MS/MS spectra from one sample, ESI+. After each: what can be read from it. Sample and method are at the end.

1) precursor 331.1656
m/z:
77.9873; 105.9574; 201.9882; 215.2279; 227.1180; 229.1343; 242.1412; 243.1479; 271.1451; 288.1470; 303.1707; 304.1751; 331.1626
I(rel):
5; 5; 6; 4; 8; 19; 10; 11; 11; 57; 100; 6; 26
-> Tentative composition C18H23N2O4+. Estimated probability 0.75. tR 334 s.
Assigned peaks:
  227.1180 C14H15N2O+
  229.1343 C14H17N2O+
  242.1412 C15H18N2O+•
  271.1451 C16H19N2O2+ loss of C2H4O2
  288.1470 C16H20N2O3+•
  303.1707 C17H23N2O3+ loss of CO
  331.1626 precursor

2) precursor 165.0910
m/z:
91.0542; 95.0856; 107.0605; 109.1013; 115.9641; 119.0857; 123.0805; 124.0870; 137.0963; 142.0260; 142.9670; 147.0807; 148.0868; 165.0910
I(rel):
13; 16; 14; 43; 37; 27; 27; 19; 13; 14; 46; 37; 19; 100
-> Ion C10H13O2+, likely [M+H]+ of C10H12O2; structure open. tR 347 s.

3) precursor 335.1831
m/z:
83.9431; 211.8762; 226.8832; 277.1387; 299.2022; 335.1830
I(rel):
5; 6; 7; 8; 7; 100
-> Tentative composition C17H28NaO5+. tR 362 s.

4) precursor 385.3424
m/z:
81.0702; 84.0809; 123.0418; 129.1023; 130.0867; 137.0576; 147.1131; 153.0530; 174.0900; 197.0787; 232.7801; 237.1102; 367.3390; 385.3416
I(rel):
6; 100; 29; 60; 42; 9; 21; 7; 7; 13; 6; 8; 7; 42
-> Likely Lys-C16:0, CCCCCCCCCCCCCCCC(=O)NC(CCCCN)C(=O)O or a close isomer (C22H44N2O3, [M+H]+). Class: Carboxylic acids and derivatives. Estimated probability 0.73. tR 362 s.
Possible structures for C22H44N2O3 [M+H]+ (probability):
  Lys-C16:0, CCCCCCCCCCCCCCCC(=O)NC(CCCCN)C(=O)O 0.73
  2-amino-6-(hexadecanoylamino)hexanoic acid, CCCCCCCCCCCCCCCC(=O)NCCCCC(N)C(=O)O 0.04
  none of these 0.23
Assigned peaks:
  81.0702 C6H9+
  84.0809 C5H10N+
  129.1023 C6H13N2O+
  130.0867 C6H12NO2+
  147.1131 C6H15N2O2+
  385.3416 precursor

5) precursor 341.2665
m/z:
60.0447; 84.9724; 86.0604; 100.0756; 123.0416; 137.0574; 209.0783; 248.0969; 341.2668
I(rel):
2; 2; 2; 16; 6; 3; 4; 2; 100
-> Fragments with one fitting formula: 100.0756 C5H10NO+, 86.0604 C4H8NO+, 60.0447 C2H6NO+. No formula scored well. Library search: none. tR 425 s.

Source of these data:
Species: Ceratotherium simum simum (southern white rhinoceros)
Mass spectrometer: Q Exactive
Sample metadata: method: C18 reverse phase, positive ESI, Q Exactive; health: healthy; extract: methanol-water (1:1); material: feces; sex: female
Study: SD Zoo - Rhino fecal samples 2019
Accession: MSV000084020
